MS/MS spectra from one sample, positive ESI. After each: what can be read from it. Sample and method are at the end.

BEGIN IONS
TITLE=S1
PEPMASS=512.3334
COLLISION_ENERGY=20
112.9995 4
137.1378 5
149.0266 3
155.1451 52 C10H19O+ from *C(=O)CCCCCCCCC
169.0293 12
227.2245 3
229.1795 6 C13H25O3+
383.3097 100
383.3253 35
384.3205 34
END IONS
Likely CCCCCCCCCC(=O)OCC(COP(=O)(O)OC)OC(=O)CCCCCCCCC (C24H47O8P, [M+NH4]+). This scan alone may not settle the call. Eluted at 132 s.
Candidates for C24H47O8P [M+NH4]+, with the chance of each: CCCCCCCCCC(=O)OCC(COP(=O)(O)OC)OC(=O)CCCCCCCCC: 77%; not listed: 23%

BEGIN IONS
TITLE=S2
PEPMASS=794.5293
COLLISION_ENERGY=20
184.0488 4
184.0735 100 C5H15NO4P+
185.0814 5 C9H13O4+
776.5078 22
777.4534 2
777.4985 5
777.5343 13
794.5186 9
END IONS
Probably PC 36:6;O, C44H76NO9P, as [M+H]+. Eluted at 166 s.

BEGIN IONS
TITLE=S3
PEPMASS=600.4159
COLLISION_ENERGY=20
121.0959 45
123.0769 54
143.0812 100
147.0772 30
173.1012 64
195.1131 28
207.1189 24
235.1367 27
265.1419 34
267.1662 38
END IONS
Not annotated. Eluted at 157 s.

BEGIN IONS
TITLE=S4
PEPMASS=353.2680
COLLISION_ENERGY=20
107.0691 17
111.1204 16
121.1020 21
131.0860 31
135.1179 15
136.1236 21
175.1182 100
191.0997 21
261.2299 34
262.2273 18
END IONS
Best ion formula, uncertain: C21H37O4+. Another ion of the same compound would help confirm this. Some main peaks are unassigned, so the spectrum may be mixed. Eluted at 123 s.

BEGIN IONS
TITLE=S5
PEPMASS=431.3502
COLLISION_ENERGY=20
137.0634 14
151.0758 48 C9H11O2+
161.0617 12 C10H9O2+
165.0952 11
167.0715 100 C9H11O3+
168.0720 18
189.0961 8
193.0881 11 C11H13O3+
207.1018 15 C12H15O3+
431.3526 18 precursor
END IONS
Ion C28H47O3+, likely [M+H]+ of C28H46O3; structure open. Eluted at 228 s.
Candidates for C28H46O3 [M+H]+, with the chance of each: CC1=C(C)C2=C(CCC(C)(CCCC(C)CCCC(C)CCCC(C)C)O2)C(=O)C1=O: 11%; CC(=CCC1=C(O)C(C)=C(C)C(=O)C1=O)CCCC(C)CCCC(C)CCCC(C)C: 6%; Cc1c(O)cc2c(c1C)OC(C)(CCCC(C)CCCC(C)CCCC(C)C)CC2=O: 5%; Cc1c(O)cc2c(c1C=O)OC(C)(CCCC(C)CCCC(C)CCCC(C)C)CC2: 3%; not listed: 75%

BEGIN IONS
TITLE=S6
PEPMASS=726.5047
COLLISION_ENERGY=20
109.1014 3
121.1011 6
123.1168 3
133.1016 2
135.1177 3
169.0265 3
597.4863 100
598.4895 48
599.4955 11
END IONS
The ion is C40H73NO8P+. Eluted at 225 s.

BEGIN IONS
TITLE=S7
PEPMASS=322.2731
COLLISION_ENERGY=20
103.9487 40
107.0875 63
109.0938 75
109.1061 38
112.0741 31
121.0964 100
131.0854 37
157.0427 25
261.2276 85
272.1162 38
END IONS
Best ion formula, uncertain: C20H36NO2+. Some main peaks are unassigned, so the spectrum may be mixed. Eluted at 109 s.

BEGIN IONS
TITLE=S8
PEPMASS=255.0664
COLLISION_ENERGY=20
137.0201 8
137.0298 12
145.0250 19
152.0636 28
153.0727 18
181.0665 28 C13H9O+ loss of C2H2O3
199.0748 38 C13H11O2+ loss of C2O2
210.0759 7
227.0704 7 C14H11O3+ loss of CO
255.0665 100 precursor
END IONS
[M+H]+ of C15H10O4; a weak lead is Daidzein, O=c1c(-c2ccc(O)cc2)coc2cc(O)ccc12 or something close to it. Eluted at 21 s.
Candidates for C15H10O4 [M+H]+, with the chance of each: Daidzein, O=c1c(-c2ccc(O)cc2)coc2cc(O)ccc12: 36%; O=C1C(=Cc2cccc(O)c2)Oc2ccc(O)cc21: 5%; Hispidol, O=C1C(=Cc2ccc(O)cc2)Oc2cc(O)ccc21: 4%; not listed: 55%

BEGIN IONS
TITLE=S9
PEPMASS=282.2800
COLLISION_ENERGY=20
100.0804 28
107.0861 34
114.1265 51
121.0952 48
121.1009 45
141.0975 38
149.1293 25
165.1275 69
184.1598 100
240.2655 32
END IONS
Best ion formula, uncertain: C18H36NO+. This scan alone may not settle the call. Some main peaks are unassigned, so the spectrum may be mixed. Eluted at 159 s.

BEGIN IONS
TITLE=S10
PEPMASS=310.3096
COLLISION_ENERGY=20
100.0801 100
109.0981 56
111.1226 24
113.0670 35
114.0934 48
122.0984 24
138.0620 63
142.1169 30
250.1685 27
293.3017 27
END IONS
Best ion formula, uncertain: C20H40NO+. Another ion of the same compound would help confirm this. Some main peaks are unassigned, so the spectrum may be mixed. Eluted at 182 s.

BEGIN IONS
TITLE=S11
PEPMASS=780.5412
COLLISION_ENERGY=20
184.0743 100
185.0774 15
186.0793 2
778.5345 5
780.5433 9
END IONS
Probably PC 36:6, C44H76NO8P, as [M+H]+. The selected precursor is its M+2 isotope peak. Eluted at 218 s.

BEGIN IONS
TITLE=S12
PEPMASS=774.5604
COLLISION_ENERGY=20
184.0732 100 C5H15NO4P+
185.0766 11
756.5499 23
757.5511 6
758.5547 4
774.5546 6
END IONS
Ion C42H81NO9P+, likely [M+H]+ of C42H80NO9P; structure open. This scan alone may not settle the call. Eluted at 200 s.

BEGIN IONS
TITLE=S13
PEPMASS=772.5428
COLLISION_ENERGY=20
184.0749 100 C5H15NO4P+
185.0757 7
754.5151 30
754.5745 8
755.5352 16
755.5611 6
756.5506 3
END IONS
A weak lead: PC 34:3;O, C42H78NO9P, [M+H]+. This scan alone may not settle the call. Eluted at 191 s.

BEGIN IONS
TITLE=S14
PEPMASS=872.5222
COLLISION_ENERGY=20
107.0836 2
121.1038 2
335.2448 6 C17H35O6+
595.4695 100
596.4698 51
596.5209 3
597.4561 3
597.4822 5
613.5047 3
END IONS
Best ion formula, uncertain: C45H79NO13P+. Eluted at 200 s.

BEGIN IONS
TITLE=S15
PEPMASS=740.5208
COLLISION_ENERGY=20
184.0704 3
306.2417 2
306.2795 100 C20H36NO+
307.2820 24
308.2841 3
337.2716 2
END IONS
[M+H]+ of C41H74NO8P; probably LNAPE 18:2/N-18:2, CCCCCC=CCC=CCCCCCCCC(=O)NCCOP(=O)(O)OCC(O)COC(=O)CCCCCCCC=CCC=CCCCCC or a near isomer. Likely class: Glycerophospholipids. Eluted at 218 s.
Candidates for C41H74NO8P [M+H]+, with the chance of each: LNAPE 18:2/N-18:2, CCCCCC=CCC=CCCCCCCCC(=O)NCCOP(=O)(O)OCC(O)COC(=O)CCCCCCCC=CCC=CCCCCC: 72%; not listed: 28%

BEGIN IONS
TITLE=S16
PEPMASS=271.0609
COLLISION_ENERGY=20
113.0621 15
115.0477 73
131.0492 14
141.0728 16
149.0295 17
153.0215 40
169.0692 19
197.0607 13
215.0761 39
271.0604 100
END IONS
Best ion formula, uncertain: C15H11O5+. Some main peaks are unassigned, so the spectrum may be mixed. Eluted at 23 s.

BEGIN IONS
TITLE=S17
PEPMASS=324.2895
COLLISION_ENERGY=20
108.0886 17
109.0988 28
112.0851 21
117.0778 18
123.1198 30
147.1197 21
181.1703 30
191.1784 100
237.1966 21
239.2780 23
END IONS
Best ion formula, uncertain: C20H38NO2+. Some main peaks are unassigned, so the spectrum may be mixed. Eluted at 127 s.

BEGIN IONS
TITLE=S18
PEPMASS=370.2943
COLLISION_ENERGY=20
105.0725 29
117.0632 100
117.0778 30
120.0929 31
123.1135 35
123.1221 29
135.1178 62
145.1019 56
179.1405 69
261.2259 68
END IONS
The ion is C21H40NO4+. Some main peaks are unassigned, so the spectrum may be mixed. Eluted at 123 s.

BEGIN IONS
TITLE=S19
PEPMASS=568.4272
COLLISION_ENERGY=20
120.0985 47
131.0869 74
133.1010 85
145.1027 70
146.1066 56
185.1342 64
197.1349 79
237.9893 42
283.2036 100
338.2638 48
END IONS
Small ions: 145.1027 C11H13+, 131.0869 C10H11+. Eluted at 215 s.

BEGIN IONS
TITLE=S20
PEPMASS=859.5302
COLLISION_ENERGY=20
109.1031 4 C8H13+
137.1319 4
149.1358 3
249.1626 3
335.2551 3
425.2678 7
599.4171 6 C33H59O9+
599.5004 100
600.5052 53
602.5321 3
END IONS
Probably PI 36:4, C45H79O13P, as [M+H]+. Eluted at 223 s.

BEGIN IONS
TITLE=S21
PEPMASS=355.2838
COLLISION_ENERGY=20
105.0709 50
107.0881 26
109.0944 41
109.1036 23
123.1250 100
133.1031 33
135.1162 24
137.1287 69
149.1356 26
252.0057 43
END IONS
Best ion formula, uncertain: C21H39O4+. Some main peaks are unassigned, so the spectrum may be mixed. Eluted at 141 s.

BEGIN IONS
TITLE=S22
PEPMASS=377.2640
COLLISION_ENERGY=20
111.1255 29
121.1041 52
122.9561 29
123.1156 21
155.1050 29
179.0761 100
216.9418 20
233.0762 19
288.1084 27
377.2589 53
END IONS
Best ion formula, uncertain: C21H38NaO4+. Another ion of the same compound would help confirm this. Some main peaks are unassigned, so the spectrum may be mixed. Eluted at 142 s.

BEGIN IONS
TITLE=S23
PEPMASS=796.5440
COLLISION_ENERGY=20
149.0227 2
184.0741 100 C5H15NO4P+
185.0780 6
780.5491 16
781.5446 6
796.5467 21 precursor
END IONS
Ion C44H79NO9P+, likely [M+H]+ of C44H78NO9P; structure open. Eluted at 192 s.

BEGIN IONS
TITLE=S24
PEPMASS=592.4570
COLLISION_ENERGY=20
135.1135 33
139.1218 57
139.1499 32 C10H19+
161.1370 51
173.1330 45 C13H17+
255.2059 53
257.2261 32 C19H29+
346.2780 33 C22H36NO2+
395.3526 67 C25H47O3+ loss of C10H15NO3
395.3714 100 C29H47+ loss of C6H15NO6
END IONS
Best ion formula, uncertain: C35H62NO6+. Eluted at 204 s.

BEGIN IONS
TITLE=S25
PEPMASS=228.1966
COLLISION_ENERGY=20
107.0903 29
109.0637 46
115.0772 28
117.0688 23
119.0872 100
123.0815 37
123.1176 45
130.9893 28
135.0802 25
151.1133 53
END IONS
Best ion formula, uncertain: C13H26NO2+. This scan alone may not settle the call. Eluted at 27 s.

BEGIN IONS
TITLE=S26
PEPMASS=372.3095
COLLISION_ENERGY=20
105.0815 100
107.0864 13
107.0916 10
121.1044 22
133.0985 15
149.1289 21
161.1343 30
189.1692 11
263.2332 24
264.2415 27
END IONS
Best ion formula, uncertain: C21H42NO4+. Some main peaks are unassigned, so the spectrum may be mixed. Eluted at 141 s.

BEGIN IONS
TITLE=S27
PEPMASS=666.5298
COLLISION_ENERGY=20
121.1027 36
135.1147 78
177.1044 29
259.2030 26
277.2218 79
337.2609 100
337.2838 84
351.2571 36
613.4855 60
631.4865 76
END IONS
Best ion formula, uncertain: C39H72NO7+. This scan alone may not settle the call. Eluted at 205 s.

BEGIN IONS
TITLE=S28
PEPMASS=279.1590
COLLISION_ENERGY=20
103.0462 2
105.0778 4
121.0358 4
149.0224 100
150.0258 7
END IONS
The ion is C16H23O4+. This scan alone may not settle the call. Eluted at 79 s.

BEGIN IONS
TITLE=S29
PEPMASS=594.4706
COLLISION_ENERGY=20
135.1149 6
147.1194 16
149.1344 6 C11H17+
161.1336 18 C12H17+
162.1339 8
175.1526 5
203.1801 7 C15H23+
257.2277 6 C19H29+
397.3812 100 C29H49+ loss of C6H15NO6
398.3863 28
END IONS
[M+NH4]+ of C35H60O6; a weak lead is Daucosterol, CCC(CCC(C)C1CCC2C3CC=C4CC(OC5OC(CO)C(O)C(O)C5O)CCC4(C)C3CCC12C)C(C)C or something close to it. This scan alone may not settle the call. Eluted at 210 s.

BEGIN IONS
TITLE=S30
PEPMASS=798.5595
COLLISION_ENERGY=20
184.0734 100 C5H15NO4P+
185.0764 7
780.5482 22
781.5523 9
798.5560 2
END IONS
Ion C44H81NO9P+, likely [M+H]+ of C44H80NO9P; structure open. This scan alone may not settle the call. Eluted at 190 s.

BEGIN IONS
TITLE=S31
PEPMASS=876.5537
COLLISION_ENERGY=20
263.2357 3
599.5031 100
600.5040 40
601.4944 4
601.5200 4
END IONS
Best ion formula, uncertain: C45H83NO13P+. Likely class: Glycerophospholipids. Eluted at 222 s.

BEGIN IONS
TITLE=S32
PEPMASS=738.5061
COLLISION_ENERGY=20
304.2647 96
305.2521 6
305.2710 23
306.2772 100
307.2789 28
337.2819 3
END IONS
Best ion formula, uncertain: C41H73NO8P+. Eluted at 209 s.

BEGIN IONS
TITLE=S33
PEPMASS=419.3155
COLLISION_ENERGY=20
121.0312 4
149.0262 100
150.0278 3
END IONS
The ion is C26H43O4+. This scan alone may not settle the call. Some main peaks are unassigned, so the spectrum may be mixed. Eluted at 214 s.

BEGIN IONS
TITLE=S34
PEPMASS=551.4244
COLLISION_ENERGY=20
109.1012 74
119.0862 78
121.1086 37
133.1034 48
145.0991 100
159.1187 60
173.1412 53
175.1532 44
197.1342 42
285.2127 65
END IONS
Best ion formula, uncertain: C40H55O+. Some main peaks are unassigned, so the spectrum may be mixed. Eluted at 214 s.

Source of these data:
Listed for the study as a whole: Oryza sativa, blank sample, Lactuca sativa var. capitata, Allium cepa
Acquired on: Waters Xevo G2 Q-Tof
This injection: organism: Glycine soja; biomaterial provider: National BioResource Project; tissue: seed; strain: B01167
Project: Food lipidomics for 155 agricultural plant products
